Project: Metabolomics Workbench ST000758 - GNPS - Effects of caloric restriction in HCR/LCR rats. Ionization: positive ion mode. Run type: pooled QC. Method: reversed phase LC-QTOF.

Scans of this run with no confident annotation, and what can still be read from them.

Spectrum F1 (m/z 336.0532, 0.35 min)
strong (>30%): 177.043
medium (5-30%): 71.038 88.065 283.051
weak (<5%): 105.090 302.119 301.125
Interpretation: Reads as metal adduct ion.

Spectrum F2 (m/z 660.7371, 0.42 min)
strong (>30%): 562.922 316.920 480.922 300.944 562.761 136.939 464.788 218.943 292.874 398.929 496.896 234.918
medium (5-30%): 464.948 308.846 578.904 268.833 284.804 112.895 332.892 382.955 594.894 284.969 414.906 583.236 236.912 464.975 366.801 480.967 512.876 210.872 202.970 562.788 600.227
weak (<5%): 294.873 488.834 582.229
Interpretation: Reads as inorganic or metal-containing ion.

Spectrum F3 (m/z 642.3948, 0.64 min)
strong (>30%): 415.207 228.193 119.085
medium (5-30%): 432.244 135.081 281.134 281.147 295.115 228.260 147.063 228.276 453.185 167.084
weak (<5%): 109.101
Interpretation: Fragments with one fitting formula: 135.081 C9H11O+, 119.085 C9H11+. No confident formula. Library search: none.

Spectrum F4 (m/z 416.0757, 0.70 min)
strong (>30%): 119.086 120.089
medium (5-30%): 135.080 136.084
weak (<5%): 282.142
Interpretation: Candidate ion formulas, none certain: C15H18N3O9S+, score 0.69. If right, neutral C15H17N3O9S, [M+H]+. Under C15H18N3O9S+: fragments: 135.080 C9H11O+, 119.086 C9H11+. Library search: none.

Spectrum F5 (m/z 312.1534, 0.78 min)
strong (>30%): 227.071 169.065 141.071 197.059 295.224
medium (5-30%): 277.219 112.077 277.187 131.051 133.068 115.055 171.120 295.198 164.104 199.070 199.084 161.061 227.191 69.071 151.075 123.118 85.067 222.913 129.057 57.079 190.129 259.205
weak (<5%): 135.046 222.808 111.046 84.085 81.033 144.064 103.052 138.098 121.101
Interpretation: Fragments with one fitting formula: 141.071 C11H9+, 115.055 C9H7+, 112.077 C6H10NO+, 69.071 C5H9+. No confident formula. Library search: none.

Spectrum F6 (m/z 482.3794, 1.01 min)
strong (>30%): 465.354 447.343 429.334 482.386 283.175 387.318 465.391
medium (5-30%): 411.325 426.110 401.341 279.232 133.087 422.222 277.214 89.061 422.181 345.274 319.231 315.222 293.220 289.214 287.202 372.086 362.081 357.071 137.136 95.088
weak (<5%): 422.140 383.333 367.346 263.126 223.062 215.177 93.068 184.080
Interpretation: Mass differences fit NH3 to 465.354, H2O + NH3 to 447.343. Fragments with one fitting formula: 133.087 C6H13O3+. Commonly read as 133.087 (polyethylene glycol unit), though other structures fit. No confident formula. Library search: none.

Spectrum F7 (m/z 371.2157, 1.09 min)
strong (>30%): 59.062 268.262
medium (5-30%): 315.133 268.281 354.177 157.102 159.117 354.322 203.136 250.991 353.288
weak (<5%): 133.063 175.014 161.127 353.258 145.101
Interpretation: Fragments with one fitting formula: 159.117 C12H15+, 157.102 C12H13+. No confident formula. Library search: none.

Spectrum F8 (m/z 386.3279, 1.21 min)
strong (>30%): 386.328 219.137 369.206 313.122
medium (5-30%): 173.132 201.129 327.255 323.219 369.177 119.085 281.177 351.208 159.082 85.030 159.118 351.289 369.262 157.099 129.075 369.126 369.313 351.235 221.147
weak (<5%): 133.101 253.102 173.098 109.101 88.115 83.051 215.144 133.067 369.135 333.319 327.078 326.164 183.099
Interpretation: Mass differences fit C3H9N to 327.255. Fragments with one fitting formula: 173.132 C13H17+, 133.101 C10H13+, 119.085 C9H11+, 109.101 C8H13+. No confident formula. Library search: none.

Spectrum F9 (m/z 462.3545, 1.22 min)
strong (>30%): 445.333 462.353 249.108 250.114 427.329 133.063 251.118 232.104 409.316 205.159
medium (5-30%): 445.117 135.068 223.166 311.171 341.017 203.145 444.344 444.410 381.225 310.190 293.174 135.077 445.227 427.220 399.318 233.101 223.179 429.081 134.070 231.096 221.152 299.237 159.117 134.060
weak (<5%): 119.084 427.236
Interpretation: Mass differences fit H2O to 444.344. Fragments with one fitting formula: 159.117 C12H15+. No confident formula. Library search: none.

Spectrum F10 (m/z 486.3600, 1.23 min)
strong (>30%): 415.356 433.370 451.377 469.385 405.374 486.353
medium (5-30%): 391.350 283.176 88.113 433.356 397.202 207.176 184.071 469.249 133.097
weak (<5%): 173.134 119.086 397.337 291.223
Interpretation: Fragments with one fitting formula: 133.097 C5H13N2O2+, 88.113 C5H14N+. No confident formula. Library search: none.

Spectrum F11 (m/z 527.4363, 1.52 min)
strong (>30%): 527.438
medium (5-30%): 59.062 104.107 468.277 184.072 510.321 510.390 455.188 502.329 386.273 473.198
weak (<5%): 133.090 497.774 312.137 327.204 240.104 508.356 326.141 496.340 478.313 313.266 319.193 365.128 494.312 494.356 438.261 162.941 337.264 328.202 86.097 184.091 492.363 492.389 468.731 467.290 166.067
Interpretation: Fragments with one fitting formula: 104.107 C5H14NO+, 86.097 C5H12N+. Commonly read as 104.107 (choline), though other structures fit. No confident formula. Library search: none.

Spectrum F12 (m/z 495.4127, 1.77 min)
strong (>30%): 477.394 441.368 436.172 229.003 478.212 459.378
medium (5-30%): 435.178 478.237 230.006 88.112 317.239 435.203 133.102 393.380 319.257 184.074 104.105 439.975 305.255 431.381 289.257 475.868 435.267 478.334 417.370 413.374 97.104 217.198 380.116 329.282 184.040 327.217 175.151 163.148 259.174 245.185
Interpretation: Fragments with one fitting formula: 163.148 C12H19+, 133.102 C10H13+, 88.112 C5H14N+. No confident formula. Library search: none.

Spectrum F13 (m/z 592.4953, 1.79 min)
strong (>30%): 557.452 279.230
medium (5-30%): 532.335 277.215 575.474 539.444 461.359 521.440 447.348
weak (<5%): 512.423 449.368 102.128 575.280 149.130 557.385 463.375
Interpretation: Ion formula probably C36H66NO5+. This scan alone may not settle the call.

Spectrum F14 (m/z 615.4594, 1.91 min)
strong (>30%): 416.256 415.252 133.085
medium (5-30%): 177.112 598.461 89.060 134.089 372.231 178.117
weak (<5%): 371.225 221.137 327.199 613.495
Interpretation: Composition C36H64NaO6+; not identified further. This ion alone may not settle the call.

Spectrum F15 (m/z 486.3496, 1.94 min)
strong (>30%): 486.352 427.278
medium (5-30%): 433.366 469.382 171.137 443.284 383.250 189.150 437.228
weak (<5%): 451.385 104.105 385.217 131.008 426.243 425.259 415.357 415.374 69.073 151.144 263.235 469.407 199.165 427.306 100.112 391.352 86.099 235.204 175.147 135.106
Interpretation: Mass differences fit C3H9N to 427.278. Fragments with one fitting formula: 100.112 C6H14N+. No confident formula. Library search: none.
